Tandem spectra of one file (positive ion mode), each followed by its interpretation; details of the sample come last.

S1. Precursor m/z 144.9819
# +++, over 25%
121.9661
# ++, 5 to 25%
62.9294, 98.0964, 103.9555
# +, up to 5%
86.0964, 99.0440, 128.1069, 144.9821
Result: Likely inorganic or metal-containing ion. Observed at 7.5 min.

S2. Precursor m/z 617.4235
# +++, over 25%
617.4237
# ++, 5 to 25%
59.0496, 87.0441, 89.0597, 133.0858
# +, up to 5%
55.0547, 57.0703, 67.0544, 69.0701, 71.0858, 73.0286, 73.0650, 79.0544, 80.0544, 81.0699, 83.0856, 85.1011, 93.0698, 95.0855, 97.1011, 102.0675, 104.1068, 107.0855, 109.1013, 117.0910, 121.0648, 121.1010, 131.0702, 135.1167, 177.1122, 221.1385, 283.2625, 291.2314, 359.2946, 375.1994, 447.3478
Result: C31H62NaO10+; most likely C31H62O10 as [M+Na]+. No structure assigned. This ion alone may not settle the call. Observed at 7.6 min.
Peaks: 617.4237 = C31H62NaO10+ precursor | 447.3478 = C28H47O4+ | 375.1994 = C16H32NaO8+ | 291.2314 = C19H31O2+ | 283.2625 = C18H35O2+ | 221.1385 = C10H21O5+ | 177.1122 = C8H17O4+ | 135.1167 = C10H15+ | 131.0702 = C6H11O3+ | 121.1010 = C9H13+ | 121.0648 = C8H9O+ | 117.0910 = C6H13O2+ | 109.1013 = C8H13+ | 107.0855 = C8H11+ | 97.1011 = C7H13+ | 95.0855 = C7H11+ | 93.0698 = C7H9+ | 89.0597 = C4H9O2+ | 87.0441 = C4H7O2+ | 85.1011 = C6H13+ | 83.0856 = C6H11+ | 81.0699 = C6H9+ | 79.0544 = C6H7+ | 73.0650 = C4H9O+ | 73.0286 = C3H5O2+ | 71.0858 = C5H11+ | 69.0701 = C5H9+ | 67.0544 = C5H7+ | 59.0496 = C3H7O+ | 57.0703 = C4H9+ | 55.0547 = C4H7+

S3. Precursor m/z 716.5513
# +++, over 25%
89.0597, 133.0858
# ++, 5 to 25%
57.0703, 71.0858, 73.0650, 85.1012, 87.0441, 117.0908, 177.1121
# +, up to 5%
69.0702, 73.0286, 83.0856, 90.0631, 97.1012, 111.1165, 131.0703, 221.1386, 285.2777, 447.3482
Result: Tentatively CCCCCCCCCCCCCCOCCOCCOCCOCCOCCOCCOCCOCCOCCOCCOCCO or a related isomer (C36H74O12, [M+NH4]+). Class: Organooxygen compounds. Observed at 7.5 min.
Possible structures for C36H74O12 [M+NH4]+ (probability): CCCCCCCCCCCCCCOCCOCCOCCOCCOCCOCCOCCOCCOCCOCCOCCO 0.56 | none of these 0.44
Peaks: 177.1121 = C8H17O4+ | 117.0908 = C6H13O2+ | 97.1012 = C7H13+ | 89.0597 = C4H9O2+ | 87.0441 = C4H7O2+ | 85.1012 = C6H13+ | 83.0856 = C6H11+ | 73.0650 = C4H9O+ | 71.0858 = C5H11+ | 57.0703 = C4H9+

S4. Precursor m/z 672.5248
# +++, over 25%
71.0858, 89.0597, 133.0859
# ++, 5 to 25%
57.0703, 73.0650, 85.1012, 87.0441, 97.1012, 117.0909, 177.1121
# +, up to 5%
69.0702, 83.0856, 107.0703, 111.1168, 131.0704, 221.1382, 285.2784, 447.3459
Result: Tentatively CCCCCCCCCCCCCCOCCOCCOCCOCCOCCOCCOCCOCCOCCOCCO or a related isomer (C34H70O11, [M+NH4]+). Observed at 7.5 min.
Possible structures for C34H70O11 [M+NH4]+ (probability): CCCCCCCCCCCCCCOCCOCCOCCOCCOCCOCCOCCOCCOCCOCCO 0.60 | none of these 0.40
Peaks: 177.1121 = C8H17O4+ | 117.0909 = C6H13O2+ | 97.1012 = C7H13+ | 89.0597 = C4H9O2+ | 87.0441 = C4H7O2+ | 85.1012 = C6H13+ | 83.0856 = C6H11+ | 73.0650 = C4H9O+ | 71.0858 = C5H11+ | 69.0702 = C5H9+ | 57.0703 = C4H9+

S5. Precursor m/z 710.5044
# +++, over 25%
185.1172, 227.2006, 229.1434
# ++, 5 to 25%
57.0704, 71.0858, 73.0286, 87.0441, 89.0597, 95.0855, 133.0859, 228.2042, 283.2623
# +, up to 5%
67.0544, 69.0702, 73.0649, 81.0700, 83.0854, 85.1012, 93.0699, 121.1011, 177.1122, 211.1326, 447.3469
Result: C36H72NO12+; most likely C36H68O12 as [M+NH4]+. No structure assigned. Observed at 7.6 min.
Possible structures for C36H68O12 [M+NH4]+ (probability): CCCCCCCCCCCC(=O)OCCOCCOCCOCCOCCOCCOCCOC(=O)CCCCCCCCC(=O)O (in silico) 0.18 | none of these 0.82
Peaks: 283.2623 = C18H35O2+ | 229.1434 = C12H21O4+ | 227.2006 = C14H27O2+ | 185.1172 = C10H17O3+ | 177.1122 = C8H17O4+ | 95.0855 = C7H11+ | 89.0597 = C4H9O2+ | 87.0441 = C4H7O2+ | 73.0286 = C3H5O2+ | 71.0858 = C5H11+ | 57.0704 = C4H9+

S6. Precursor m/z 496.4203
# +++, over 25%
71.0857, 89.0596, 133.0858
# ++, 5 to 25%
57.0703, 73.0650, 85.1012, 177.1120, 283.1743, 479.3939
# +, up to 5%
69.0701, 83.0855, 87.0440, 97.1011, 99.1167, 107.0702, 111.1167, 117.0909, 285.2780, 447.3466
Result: Tentatively 3,6,9,12,15,18-Hexaoxadotriacontan-1-ol, CCCCCCCCCCCCCCOCCOCCOCCOCCOCCOCCO or a related isomer (C26H54O7, [M+NH4]+). Class: Organooxygen compounds. Observed at 7.6 min.
Possible structures for C26H54O7 [M+NH4]+ (probability): 3,6,9,12,15,18-Hexaoxadotriacontan-1-ol, CCCCCCCCCCCCCCOCCOCCOCCOCCOCCOCCO 0.58 | none of these 0.42
Peaks: 479.3939 = C26H55O7+ | 283.1743 = C12H27O7+ | 97.1011 = C7H13+ | 85.1012 = C6H13+ | 73.0650 = C4H9O+ | 71.0857 = C5H11+ | 57.0703 = C4H9+

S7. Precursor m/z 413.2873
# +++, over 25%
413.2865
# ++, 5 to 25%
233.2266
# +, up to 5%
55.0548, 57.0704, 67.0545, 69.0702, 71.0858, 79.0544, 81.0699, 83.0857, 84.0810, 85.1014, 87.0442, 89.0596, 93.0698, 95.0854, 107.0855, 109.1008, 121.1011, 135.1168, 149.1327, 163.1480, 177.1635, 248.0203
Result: Small ions: 163.1480 C12H19+, 149.1327 C11H17+, 135.1168 C10H15+, 121.1011 C9H13+, 109.1008 C8H13+, 107.0855 C8H11+, 95.0854 C7H11+, 93.0698 C7H9+, 89.0596 C4H9O2+, 87.0442 C4H7O2+, 85.1014 C6H13+, 84.0810 C5H10N+, 83.0857 C6H11+, 81.0699 C6H9+, 79.0544 C6H7+, 71.0858 C5H11+, 69.0702 C5H9+, 67.0545 C5H7+, 57.0704 C4H9+, 55.0548 C4H7+. Formula: undetermined. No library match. Observed at 7.6 min.

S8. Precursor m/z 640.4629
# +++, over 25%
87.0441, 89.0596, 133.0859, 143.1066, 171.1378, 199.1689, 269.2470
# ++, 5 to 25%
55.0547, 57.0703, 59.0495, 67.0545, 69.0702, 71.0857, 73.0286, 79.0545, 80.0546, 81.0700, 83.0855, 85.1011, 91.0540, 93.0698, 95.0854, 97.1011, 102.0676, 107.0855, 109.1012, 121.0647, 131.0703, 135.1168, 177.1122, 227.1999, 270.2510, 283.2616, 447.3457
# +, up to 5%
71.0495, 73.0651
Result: Tentatively CCCCCCCCCC(=O)OCCOCCOCCOCCOCCOCCOCCOCCOC(=O)CCCCC or a related isomer (C32H62O11, [M+NH4]+). Observed at 7.5 min.
Possible structures for C32H62O11 [M+NH4]+ (probability): CCCCCCCCCC(=O)OCCOCCOCCOCCOCCOCCOCCOCCOC(=O)CCCCC 0.39 | none of these 0.61
Peaks: 269.2470 = C17H33O2+ | 227.1999 = C14H27O2+ | 199.1689 = C12H23O2+ | 177.1122 = C8H17O4+ | 171.1378 = C10H19O2+ | 143.1066 = C8H15O2+ | 135.1168 = C10H15+ | 131.0703 = C6H11O3+ | 121.0647 = C8H9O+ | 109.1012 = C8H13+ | 107.0855 = C8H11+ | 97.1011 = C7H13+ | 95.0854 = C7H11+ | 93.0698 = C7H9+ | 91.0540 = C7H7+ | 89.0596 = C4H9O2+ | 87.0441 = C4H7O2+ | 85.1011 = C6H13+ | 83.0855 = C6H11+ | 81.0700 = C6H9+ | 79.0545 = C6H7+ | 73.0286 = C3H5O2+ | 71.0857 = C5H11+ | 69.0702 = C5H9+ | 67.0545 = C5H7+ | 59.0495 = C3H7O+ | 57.0703 = C4H9+ | 55.0547 = C4H7+

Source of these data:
Species: Homo sapiens
Instrument: Q Exactive
Study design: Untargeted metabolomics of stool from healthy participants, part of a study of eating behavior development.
Method: C18 RP-UHPLC, Q Exactive, positive mode
Material: stool
Extract: ethanol-water (9:1)
Clinical group: healthy
Project: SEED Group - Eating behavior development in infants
Keywords: Metabolomics
